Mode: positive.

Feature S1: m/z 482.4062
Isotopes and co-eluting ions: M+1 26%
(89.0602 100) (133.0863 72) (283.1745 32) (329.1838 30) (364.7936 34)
Likely formula C25H52O7 ([M+NH4]+, ion C25H56NO7+). Likely class: Organooxygen compounds. A better scan would help confirm this. (p = 0.91). Eluted at 3.3 min. CE 25.
Candidates for C25H52O7 [M+NH4]+, with the chance of each: CCCCCCCCCCCCCOCCOCCOCCOCCOCCOCCO, p=30% | CCCCCCCCCCCC(C)OCCOCCOCCOCCOCCOCCO (in silico), p=4% | CC(C)CCCCCCCCCCOCCOCCOCCOCCOCCOCCO, p=3% | something else, p=63%

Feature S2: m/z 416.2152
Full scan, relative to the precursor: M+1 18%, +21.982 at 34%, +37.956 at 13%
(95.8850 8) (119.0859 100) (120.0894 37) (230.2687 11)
Tentative composition C24H31O6+. What was isolated is the M+1 isotope of that ion. (p = 0.90). Eluted at 3.3 min. CE 25.

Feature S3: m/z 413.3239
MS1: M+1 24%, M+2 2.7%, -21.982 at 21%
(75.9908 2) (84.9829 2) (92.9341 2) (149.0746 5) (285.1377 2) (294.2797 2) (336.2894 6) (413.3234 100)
Ion formula C22H46NaO5+; adduct and structure open. Another ion of the same compound would help confirm this. Eluted at 3.3 min. CE 25.

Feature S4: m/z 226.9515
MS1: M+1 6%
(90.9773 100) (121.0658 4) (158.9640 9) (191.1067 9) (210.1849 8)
Probably not a sample metabolite as such: salt cluster ion, C3HO4F3Na3+. (p = 0.97). Eluted at 3.3 min. CE 25.

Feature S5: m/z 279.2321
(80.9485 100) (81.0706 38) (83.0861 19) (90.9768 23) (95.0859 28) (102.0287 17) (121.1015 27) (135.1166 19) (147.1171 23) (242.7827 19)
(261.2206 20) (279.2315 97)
By mass alone: 147.1171 C11H15+, 121.1015 C9H13+, 95.0859 C7H11+, 83.0861 C6H11+, 81.0706 C6H9+. The spectrum may be mixed. Eluted at 3.3 min. CE 25.

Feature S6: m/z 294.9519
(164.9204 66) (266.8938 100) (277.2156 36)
Reads as inorganic or metal-containing ion. (p = 0.80) The spectrum may be mixed. Eluted at 3.4 min. CE 25.

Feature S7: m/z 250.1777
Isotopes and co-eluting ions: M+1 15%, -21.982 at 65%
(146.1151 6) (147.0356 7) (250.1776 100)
Ion formula C13H25NNaO2+; adduct and structure open. Another ion of the same compound would help confirm this. Eluted at 3.4 min. CE 25.

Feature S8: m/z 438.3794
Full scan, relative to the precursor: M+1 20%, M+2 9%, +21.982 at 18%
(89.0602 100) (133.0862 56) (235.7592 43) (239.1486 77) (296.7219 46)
Ion formula C23H52NO6+; adduct and structure open. A better scan would help confirm this. Eluted at 3.4 min. CE 25.

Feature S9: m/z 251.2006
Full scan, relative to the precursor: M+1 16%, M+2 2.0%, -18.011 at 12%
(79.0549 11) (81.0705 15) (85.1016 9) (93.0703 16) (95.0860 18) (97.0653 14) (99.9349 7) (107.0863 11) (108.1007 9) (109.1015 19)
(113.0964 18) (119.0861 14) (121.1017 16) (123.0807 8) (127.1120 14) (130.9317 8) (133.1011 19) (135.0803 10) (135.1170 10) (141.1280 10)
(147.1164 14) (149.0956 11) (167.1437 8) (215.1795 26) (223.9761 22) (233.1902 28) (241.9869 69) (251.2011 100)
Ion formula C16H27O2+; adduct and structure open. (p = 0.91). Eluted at 3.4 min. CE 25.
Assigned peaks: 251.2011 = C16H27O2+ (precursor) | 233.1902 = C16H25O+ (H2O lost) | 215.1795 = C16H23+ (2 H2O lost) | 167.1437 = C11H19O+ (C5H8O lost) | 141.1280 = C9H17O+ (C7H10O lost) | 135.1170 = C10H15+ (C6H12O2 lost) | 135.0803 = C9H11O+ (C7H16O lost) | 133.1011 = C10H13+ (C6H14O2 lost) | 127.1120 = C8H15O+ (C8H12O lost) | 123.0807 = C8H11O+ (C8H16O lost) | 121.1017 = C9H13+ (C7H14O2 lost) | 119.0861 = C9H11+ (C7H16O2 lost) | 113.0964 = C7H13O+ (C9H14O lost) | 109.1015 = C8H13+ (C8H14O2 lost) | 107.0863 = C8H11+ (C8H16O2 lost) | 97.0653 = C6H9O+ (C10H18O lost) | 95.0860 = C7H11+ (C9H16O2 lost) | 93.0703 = C7H9+ (C9H18O2 lost) | 85.1016 = C6H13+ (C10H14O2 lost) | 81.0705 = C6H9+ (C10H18O2 lost) | 79.0549 = C6H7+ (C10H20O2 lost)

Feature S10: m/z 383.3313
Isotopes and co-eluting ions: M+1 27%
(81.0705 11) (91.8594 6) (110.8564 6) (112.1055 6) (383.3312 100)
Tentative composition C27H43O+. A better scan would help confirm this. Eluted at 3.4 min. CE 25.

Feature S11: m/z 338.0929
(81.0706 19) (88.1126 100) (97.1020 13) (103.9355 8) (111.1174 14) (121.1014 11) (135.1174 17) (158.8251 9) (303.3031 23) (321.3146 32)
By mass alone: 135.1174 C10H15+, 121.1014 C9H13+, 111.1174 C8H15+, 97.1020 C7H13+, 88.1126 C5H14N+, 81.0706 C6H9+. The spectrum may be mixed. Eluted at 3.4 min. CE 25.

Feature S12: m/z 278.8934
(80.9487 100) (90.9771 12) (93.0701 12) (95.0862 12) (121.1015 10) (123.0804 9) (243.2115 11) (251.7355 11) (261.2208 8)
No annotation. The spectrum may be mixed. Eluted at 3.4 min. CE 25.

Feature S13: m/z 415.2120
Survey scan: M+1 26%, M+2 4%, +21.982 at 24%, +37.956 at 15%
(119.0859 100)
Tentative composition C24H31O6+. (p = 0.86). Eluted at 3.4 min. CE 25.
Candidates, with the chance of each: Schizandrin, COc1cc2c(c(OC)c1OC)-c1c(cc(OC)c(OC)c1OC)CC(C)(O)C(C)C2 as [M+H-H2O]+, p=47% | Dimethyldibenzylidene sorbitol, Cc1ccc(C2OC3COC(c4ccc(C)c(C)c4)OC3C(C(O)CO)O2)cc1C as [M+H]+, p=6% | something else, p=47%
Assigned peaks: 119.0859 = C9H11+

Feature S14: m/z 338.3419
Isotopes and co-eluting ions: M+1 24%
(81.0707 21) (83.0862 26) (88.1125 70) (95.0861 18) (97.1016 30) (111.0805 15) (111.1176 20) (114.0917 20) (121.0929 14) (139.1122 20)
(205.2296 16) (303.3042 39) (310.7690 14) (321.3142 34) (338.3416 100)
Likely the lipid FA 22:1 amide (C22H43NO, [M+H]+). (p = 0.80). Eluted at 3.4 min. CE 25.
Assigned peaks: 338.3416 = C22H44NO+ (precursor) | 139.1122 = C9H15O+ (C13H29N lost) | 114.0917 = C6H12NO+ | 111.1176 = C8H15+ | 111.0805 = C7H11O+ | 97.1016 = C7H13+ | 95.0861 = C7H11+ | 88.1125 = C5H14N+ | 83.0862 = C6H11+ | 81.0707 = C6H9+

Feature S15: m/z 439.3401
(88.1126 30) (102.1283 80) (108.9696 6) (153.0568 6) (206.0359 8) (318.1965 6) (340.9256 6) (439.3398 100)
By mass alone: 102.1283 C6H16N+, 88.1126 C5H14N+. The spectrum may be mixed. Eluted at 3.4 min. CE 25.

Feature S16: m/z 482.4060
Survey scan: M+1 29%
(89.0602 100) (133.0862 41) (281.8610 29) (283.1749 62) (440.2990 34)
Likely formula C25H52O7 ([M+NH4]+, ion C25H56NO7+). Likely class: Organooxygen compounds. A better scan would help confirm this. (p = 0.87). Eluted at 3.4 min. CE 25.
Candidates for C25H52O7 [M+NH4]+, with the chance of each: CCCCCCCCCCCCCOCCOCCOCCOCCOCCOCCO, p=25% | CCCCCCCCCCCC(C)OCCOCCOCCOCCOCCOCCO (in silico), p=5% | something else, p=70%

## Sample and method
Sample origin: Homo sapiens
MS platform: Thermo Q Exactive Orbitrap
Run details: medium: DMEM with 10% fetal bovine serum; genotype: STBD1 knockdown (shSTBD1); material: renal cancer cells; extract: methanol-chloroform lipid extraction; method: positive ion mode; strain: RCC4
Data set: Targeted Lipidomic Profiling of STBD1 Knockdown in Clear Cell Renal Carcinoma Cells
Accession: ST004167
